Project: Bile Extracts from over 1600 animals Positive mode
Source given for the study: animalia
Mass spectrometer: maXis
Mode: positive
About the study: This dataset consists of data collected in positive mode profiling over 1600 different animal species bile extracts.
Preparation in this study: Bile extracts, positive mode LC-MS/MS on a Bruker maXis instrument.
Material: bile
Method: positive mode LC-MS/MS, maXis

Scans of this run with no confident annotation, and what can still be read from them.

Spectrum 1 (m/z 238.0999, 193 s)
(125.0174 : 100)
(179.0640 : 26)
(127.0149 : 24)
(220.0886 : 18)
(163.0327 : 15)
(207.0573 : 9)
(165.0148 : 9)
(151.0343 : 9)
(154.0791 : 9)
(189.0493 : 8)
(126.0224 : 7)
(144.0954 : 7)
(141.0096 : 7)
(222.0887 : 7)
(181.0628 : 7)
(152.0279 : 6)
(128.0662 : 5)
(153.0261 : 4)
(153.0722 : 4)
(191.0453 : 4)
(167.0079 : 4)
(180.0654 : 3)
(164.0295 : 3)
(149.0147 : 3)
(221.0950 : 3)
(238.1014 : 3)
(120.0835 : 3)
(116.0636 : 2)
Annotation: [M+H]+ of C13H16ClNO, probably Ketamine, CNC1(c2ccccc2Cl)CCCCC1=O. Class: Benzene and substituted derivatives.
Chance of each structure for C13H16ClNO [M+H]+: Ketamine, CNC1(c2ccccc2Cl)CCCCC1=O (0.84) | 1-(2-chlorophenyl)-2-methyliminocyclohexan-1-ol, CN=C1CCCCC1(O)c1ccccc1Cl (0.05) | none of these (0.11)
Annotated peaks: m/z 125.0174 C7H6Cl+ chlorobenzyl | m/z 141.0096 C7H6ClO+ | m/z 152.0279 C8H7ClN+ | m/z 163.0327 C10H8Cl+ | m/z 179.0640 C11H12Cl+ | m/z 189.0493 C12H10Cl+ | m/z 207.0573 C12H12ClO+ | m/z 220.0886 C13H15ClN+ | m/z 238.1014 precursor

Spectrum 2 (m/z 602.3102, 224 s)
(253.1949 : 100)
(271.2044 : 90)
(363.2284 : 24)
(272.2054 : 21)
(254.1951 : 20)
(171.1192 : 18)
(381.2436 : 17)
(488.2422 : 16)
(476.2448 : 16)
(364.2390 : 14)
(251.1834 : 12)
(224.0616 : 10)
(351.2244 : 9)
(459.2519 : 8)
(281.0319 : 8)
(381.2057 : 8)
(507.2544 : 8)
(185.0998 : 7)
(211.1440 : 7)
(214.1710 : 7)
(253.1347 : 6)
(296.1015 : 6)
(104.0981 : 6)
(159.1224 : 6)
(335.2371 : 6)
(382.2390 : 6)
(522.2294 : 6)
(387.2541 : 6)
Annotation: Tentative composition C31H49NNaO7S+. This ion alone may not settle the call.
Annotated peaks: m/z 159.1224 C9H19S+ | m/z 224.0616 C7H14NO5S+ | m/z 363.2284 C23H32NaO2+

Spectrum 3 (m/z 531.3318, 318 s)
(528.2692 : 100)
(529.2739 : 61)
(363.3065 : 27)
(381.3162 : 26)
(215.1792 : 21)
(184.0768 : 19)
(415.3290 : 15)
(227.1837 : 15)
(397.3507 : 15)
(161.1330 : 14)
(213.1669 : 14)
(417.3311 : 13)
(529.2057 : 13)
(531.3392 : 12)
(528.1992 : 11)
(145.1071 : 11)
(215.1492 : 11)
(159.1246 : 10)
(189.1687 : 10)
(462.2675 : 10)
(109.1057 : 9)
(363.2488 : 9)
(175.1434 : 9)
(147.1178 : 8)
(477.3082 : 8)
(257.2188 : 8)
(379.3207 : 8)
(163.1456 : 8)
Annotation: Tentative composition C28H51O7S+. This scan alone may not settle the call.

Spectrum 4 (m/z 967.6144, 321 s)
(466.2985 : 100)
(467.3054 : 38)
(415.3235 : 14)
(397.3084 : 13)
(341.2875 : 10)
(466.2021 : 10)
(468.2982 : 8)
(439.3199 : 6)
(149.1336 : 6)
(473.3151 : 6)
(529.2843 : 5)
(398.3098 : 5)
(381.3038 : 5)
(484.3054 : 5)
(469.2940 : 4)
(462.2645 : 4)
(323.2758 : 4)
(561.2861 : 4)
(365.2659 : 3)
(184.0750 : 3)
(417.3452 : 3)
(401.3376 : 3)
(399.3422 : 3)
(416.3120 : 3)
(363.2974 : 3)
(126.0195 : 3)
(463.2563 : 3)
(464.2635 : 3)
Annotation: Tentative composition C52H91N2O10S2+.
Annotated peaks: m/z 149.1336 C11H17+ | m/z 381.3038 C23H41O4+

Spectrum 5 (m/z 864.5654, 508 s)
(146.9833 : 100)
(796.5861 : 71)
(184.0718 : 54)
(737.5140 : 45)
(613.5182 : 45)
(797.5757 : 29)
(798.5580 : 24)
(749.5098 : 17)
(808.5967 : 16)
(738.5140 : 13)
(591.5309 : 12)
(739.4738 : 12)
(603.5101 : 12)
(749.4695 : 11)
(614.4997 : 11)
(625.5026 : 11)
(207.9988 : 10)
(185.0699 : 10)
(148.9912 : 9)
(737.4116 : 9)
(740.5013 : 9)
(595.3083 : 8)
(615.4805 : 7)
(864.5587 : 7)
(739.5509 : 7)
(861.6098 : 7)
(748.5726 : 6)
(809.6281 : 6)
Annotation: Tentative composition C48H83NO10P+. This scan alone may not settle the call.
Annotated peaks: m/z 146.9833 C4H4O4P+ | m/z 595.3083 C31H48O9P+ | m/z 737.5140 C42H74O8P+ | m/z 797.5757 C45H82O9P+

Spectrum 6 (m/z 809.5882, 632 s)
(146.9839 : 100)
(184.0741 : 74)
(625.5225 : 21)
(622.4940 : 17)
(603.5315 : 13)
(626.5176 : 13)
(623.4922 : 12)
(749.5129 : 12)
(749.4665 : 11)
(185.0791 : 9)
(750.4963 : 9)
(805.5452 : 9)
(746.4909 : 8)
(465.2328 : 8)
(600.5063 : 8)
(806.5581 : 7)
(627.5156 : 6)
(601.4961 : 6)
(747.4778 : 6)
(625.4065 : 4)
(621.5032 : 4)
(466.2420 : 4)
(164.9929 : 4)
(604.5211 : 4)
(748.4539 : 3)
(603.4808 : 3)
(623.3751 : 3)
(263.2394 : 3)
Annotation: Tentatively the lipid PC 38:5 (C46H82NO8P, [M+H]+). What was isolated is the M+1 isotope of that ion.

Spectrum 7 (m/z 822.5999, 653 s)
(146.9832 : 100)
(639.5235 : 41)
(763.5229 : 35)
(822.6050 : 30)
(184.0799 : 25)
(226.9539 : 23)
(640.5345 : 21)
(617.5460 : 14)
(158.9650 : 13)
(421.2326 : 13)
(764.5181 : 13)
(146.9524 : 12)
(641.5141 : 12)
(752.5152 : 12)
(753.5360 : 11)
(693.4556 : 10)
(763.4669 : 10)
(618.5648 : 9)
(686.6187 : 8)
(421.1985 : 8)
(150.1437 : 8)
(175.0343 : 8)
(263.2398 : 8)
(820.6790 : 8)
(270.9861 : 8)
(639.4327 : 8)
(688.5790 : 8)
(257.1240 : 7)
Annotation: Tentative composition C47H85NO8P+.
Annotated peaks: m/z 146.9832 C4H4O4P+ | m/z 263.2398 C18H31O+ | m/z 693.4556 C39H66O8P+ | m/z 763.5229 C44H76O8P+ | m/z 764.5181 C43H75NO8P+ | m/z 822.6050 precursor

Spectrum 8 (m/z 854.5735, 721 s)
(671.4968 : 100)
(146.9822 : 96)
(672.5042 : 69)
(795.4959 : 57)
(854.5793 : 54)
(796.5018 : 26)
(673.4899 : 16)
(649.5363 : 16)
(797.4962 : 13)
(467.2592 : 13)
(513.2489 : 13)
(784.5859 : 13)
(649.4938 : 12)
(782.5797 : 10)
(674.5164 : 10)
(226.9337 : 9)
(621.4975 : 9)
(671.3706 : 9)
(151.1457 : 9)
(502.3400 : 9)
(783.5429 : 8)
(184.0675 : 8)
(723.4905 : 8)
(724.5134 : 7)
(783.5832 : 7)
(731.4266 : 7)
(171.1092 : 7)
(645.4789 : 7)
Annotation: Likely formula C48H82NO8P ([M+Na]+, ion C48H82NNaO8P+). This scan alone may not settle the call.
Annotated peaks: m/z 146.9822 C2H5NaO4P+ | m/z 671.3706 C36H57NaO8P+ | m/z 795.4959 C45H73NaO8P+ | m/z 854.5793 precursor

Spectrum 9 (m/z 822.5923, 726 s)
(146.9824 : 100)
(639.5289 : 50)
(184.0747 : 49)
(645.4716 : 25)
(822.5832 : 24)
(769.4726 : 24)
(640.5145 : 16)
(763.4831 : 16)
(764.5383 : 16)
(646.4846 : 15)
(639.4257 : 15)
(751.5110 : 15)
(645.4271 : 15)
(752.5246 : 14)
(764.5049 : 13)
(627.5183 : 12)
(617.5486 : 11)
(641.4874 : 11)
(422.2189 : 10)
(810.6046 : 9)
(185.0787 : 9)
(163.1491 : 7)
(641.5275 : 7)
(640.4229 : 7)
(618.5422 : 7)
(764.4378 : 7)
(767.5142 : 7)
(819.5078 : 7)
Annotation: Tentative composition C47H85NO8P+. This scan alone may not settle the call.
Annotated peaks: m/z 163.1491 C12H19+ | m/z 646.4846 C35H69NO7P+ | m/z 752.5246 C42H75NO8P+

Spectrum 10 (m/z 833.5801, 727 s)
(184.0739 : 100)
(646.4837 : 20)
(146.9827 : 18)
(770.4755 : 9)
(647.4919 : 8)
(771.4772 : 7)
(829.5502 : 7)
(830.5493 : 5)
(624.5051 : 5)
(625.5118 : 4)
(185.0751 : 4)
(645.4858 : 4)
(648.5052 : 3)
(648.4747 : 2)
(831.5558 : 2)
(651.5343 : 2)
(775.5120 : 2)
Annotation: Tentatively the lipid PC 40:7 (C48H82NO8P, [M+H]+). What was isolated is the M+1 isotope of that ion.
